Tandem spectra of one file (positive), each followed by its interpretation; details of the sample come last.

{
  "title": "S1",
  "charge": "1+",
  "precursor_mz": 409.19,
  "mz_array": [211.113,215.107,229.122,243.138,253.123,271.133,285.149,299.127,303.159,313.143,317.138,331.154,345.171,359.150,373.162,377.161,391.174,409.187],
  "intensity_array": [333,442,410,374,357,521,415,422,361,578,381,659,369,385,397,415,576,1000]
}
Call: Reads as calcium adduct ion (CaC17H36NO5Cl+). Retention 7.2 min.

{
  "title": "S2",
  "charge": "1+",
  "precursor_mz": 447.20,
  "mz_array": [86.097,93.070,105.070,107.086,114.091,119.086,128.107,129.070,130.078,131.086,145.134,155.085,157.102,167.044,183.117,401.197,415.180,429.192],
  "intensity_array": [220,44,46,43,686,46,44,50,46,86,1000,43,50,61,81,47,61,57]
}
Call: Low-mass fragments fit 145.134 C7H17N2O+, 131.086 C10H11+, 114.091 C6H12NO+, 86.097 C5H12N+. Possible markers: 86.097 (leucine or isoleucine immonium). Retention 7.2 min.

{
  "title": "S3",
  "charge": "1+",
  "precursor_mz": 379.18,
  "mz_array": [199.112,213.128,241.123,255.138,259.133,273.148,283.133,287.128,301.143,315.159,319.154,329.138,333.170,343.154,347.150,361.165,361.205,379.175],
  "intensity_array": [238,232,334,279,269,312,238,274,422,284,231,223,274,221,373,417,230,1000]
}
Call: Reads as calcium adduct ion (CaC16H34NO4Cl+). Retention 7.3 min.

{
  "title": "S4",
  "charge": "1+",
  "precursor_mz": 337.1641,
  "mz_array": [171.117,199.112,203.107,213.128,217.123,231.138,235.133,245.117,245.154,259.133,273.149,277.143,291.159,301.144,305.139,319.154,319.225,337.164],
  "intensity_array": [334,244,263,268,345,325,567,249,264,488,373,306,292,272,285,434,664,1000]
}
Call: Low-mass fragments fit 171.117 C13H15+. Retention 7.3 min.

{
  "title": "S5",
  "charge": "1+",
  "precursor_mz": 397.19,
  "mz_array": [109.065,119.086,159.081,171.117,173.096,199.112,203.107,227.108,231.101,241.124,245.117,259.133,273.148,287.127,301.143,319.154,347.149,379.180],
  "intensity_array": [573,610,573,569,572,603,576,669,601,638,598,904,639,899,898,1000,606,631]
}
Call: Reads as calcium adduct ion (CaC16H36NO5Cl+). Retention 7.3 min.

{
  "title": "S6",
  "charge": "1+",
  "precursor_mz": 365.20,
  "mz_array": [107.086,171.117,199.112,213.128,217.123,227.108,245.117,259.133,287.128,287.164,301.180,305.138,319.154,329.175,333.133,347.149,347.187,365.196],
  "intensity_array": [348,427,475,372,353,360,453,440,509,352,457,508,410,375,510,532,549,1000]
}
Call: Reads as calcium adduct ion (CaC16H36NO3Cl+). Retention 7.4 min.

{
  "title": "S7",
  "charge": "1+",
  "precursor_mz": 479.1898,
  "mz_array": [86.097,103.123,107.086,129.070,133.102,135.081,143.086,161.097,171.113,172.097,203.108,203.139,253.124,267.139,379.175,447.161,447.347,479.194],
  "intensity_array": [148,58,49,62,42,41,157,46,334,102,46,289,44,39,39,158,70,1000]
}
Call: Low-mass fragments fit 172.097 C8H14NO3+, 171.113 C8H15N2O2+, 143.086 C11H11+, 135.081 C9H11O+, 133.102 C10H13+, 129.070 C10H9+, 107.086 C8H11+, 103.123 C5H15N2+, 86.097 C5H12N+. Possible markers: 86.097 (leucine or isoleucine immonium). Retention 7.4 min.

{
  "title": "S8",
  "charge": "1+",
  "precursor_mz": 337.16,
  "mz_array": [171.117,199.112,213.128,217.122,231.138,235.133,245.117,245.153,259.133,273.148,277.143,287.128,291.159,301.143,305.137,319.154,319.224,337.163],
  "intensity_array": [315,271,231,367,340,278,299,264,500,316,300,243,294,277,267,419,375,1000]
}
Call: Reads as calcium adduct ion (CaC13H31NO4S+). Retention 7.5 min.

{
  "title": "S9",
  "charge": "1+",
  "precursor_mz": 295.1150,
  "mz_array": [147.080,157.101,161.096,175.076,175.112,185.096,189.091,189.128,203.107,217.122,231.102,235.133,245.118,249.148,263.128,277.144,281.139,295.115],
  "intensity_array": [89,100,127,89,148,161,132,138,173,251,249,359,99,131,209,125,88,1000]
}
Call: Unknown. Retention 7.5 min.

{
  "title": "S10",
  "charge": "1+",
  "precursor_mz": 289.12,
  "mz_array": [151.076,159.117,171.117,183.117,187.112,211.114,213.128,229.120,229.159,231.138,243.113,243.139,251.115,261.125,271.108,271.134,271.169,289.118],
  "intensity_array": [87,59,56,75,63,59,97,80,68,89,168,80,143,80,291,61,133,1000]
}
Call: Reads as calcium adduct ion (CaC11H23NO5+). Retention 7.6 min.

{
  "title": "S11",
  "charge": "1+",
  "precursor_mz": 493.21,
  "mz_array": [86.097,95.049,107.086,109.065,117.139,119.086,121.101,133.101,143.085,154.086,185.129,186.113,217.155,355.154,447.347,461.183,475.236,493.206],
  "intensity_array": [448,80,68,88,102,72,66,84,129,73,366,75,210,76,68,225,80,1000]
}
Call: Low-mass fragments fit 154.086 C8H12NO2+, 143.085 C11H11+, 133.101 C10H13+, 121.101 C9H13+, 119.086 C9H11+, 117.139 C6H17N2+, 109.065 C7H9O+, 107.086 C8H11+, 95.049 C6H7O+, 86.097 C5H12N+. Possible markers: 86.097 (leucine or isoleucine immonium). Retention 7.7 min.

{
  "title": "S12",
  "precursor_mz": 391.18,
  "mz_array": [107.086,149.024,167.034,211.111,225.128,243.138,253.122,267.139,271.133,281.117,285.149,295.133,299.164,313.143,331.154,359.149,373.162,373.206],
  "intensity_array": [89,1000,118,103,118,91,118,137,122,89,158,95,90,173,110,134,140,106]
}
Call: Low-mass fragments fit 107.086 C8H11+. Retention 7.7 min.

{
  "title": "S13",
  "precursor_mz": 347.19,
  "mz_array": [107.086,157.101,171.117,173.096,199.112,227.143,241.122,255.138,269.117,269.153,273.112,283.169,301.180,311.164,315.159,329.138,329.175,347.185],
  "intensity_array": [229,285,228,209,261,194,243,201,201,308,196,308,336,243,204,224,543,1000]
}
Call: Reads as calcium adduct ion (CaC16H34NO2Cl+). Retention 7.7 min.

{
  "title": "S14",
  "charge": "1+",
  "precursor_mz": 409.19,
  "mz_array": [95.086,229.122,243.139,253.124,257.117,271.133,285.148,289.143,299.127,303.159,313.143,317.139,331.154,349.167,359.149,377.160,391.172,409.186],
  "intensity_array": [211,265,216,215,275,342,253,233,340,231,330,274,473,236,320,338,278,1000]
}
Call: Reads as calcium adduct ion (CaC17H36NO5Cl+). Retention 7.7 min.

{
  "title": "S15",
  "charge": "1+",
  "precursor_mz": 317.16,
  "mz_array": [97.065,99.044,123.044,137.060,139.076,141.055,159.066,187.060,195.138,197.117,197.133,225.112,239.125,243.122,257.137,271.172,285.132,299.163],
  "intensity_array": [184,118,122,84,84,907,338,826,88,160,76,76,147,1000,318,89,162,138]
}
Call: Low-mass fragments fit 159.066 C7H11O4+, 141.055 C7H9O3+, 139.076 C8H11O2+, 137.060 C8H9O2+, 123.044 C7H7O2+, 99.044 C5H7O2+, 97.065 C6H9O+. Retention 7.7 min.

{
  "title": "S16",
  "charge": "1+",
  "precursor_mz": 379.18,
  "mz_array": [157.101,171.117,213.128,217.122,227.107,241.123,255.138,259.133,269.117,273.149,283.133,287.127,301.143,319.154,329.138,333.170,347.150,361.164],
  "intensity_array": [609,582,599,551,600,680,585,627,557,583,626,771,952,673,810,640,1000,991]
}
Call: Reads as calcium adduct ion (CaC16H34NO4Cl+). Retention 7.8 min.

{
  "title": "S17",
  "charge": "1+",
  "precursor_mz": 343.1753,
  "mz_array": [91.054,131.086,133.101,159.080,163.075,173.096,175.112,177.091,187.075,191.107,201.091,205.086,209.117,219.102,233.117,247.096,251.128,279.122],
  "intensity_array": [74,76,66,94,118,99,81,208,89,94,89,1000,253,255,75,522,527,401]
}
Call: Low-mass fragments fit 133.101 C10H13+, 131.086 C10H11+, 91.054 C7H7+. Retention 7.8 min.

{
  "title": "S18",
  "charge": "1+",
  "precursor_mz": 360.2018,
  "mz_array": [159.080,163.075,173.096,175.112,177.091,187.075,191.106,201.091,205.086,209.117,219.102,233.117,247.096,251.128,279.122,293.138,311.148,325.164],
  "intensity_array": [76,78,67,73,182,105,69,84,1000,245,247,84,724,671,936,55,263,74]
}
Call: Reads as calcium adduct ion (CaC12H33N4O4Na+). Retention 7.8 min.

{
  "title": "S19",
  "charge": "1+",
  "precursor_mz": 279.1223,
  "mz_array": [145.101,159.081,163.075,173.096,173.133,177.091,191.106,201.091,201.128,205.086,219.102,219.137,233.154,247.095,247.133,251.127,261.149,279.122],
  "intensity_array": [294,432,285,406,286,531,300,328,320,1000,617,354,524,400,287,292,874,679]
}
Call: Low-mass fragments fit 173.133 C13H17+. Retention 7.8 min.

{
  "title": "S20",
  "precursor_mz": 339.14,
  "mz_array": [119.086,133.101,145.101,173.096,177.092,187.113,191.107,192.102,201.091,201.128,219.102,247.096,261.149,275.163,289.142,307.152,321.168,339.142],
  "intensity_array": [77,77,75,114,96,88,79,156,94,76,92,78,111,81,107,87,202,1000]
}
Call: Reads as calcium adduct ion (CaC15H27N2O2S+). Retention 7.9 min.

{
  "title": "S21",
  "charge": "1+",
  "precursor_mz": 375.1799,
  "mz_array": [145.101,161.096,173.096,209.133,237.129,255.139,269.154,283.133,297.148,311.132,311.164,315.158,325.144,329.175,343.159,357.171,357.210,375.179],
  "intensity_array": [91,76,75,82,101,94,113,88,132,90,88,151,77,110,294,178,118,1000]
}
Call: No annotation. Retention 8.0 min.

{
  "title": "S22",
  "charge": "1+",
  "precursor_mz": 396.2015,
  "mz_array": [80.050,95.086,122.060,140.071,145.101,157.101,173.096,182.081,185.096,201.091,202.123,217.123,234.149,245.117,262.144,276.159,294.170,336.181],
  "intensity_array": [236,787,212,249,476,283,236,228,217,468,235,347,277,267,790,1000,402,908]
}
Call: Low-mass fragments fit 140.071 C7H10NO2+, 122.060 C7H8NO+, 95.086 C7H11+, 80.050 C5H6N+. Retention 8.0 min.

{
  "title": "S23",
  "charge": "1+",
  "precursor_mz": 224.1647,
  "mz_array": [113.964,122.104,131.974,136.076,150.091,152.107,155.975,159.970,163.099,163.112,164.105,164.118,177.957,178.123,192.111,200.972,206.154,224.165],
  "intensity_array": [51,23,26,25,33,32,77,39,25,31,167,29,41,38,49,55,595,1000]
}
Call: Low-mass fragments fit 163.112 C11H15O+, 152.107 C9H14NO+, 150.091 C9H12NO+. Retention 8.0 min.

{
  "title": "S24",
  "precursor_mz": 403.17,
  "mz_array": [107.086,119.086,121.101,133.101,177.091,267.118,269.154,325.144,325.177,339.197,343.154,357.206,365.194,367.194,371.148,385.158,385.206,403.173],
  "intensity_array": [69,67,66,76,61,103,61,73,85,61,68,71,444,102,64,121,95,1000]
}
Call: Low-mass fragments fit 133.101 C10H13+, 121.101 C9H13+, 119.086 C9H11+, 107.086 C8H11+. Retention 8.0 min.

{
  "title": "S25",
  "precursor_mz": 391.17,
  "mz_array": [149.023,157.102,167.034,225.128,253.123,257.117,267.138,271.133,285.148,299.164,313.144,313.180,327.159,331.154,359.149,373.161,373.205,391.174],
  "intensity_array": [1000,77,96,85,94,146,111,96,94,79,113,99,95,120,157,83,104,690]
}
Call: Unassigned. Retention 8.0 min.

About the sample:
Source given for the study: environmental samples
Mass spectrometer: Q Exactive
Latitude and longitude as deposited: 34.85 N, 121.43 W
Extract: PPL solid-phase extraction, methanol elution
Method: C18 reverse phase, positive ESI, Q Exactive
Material: seawater dissolved organic matter
Project: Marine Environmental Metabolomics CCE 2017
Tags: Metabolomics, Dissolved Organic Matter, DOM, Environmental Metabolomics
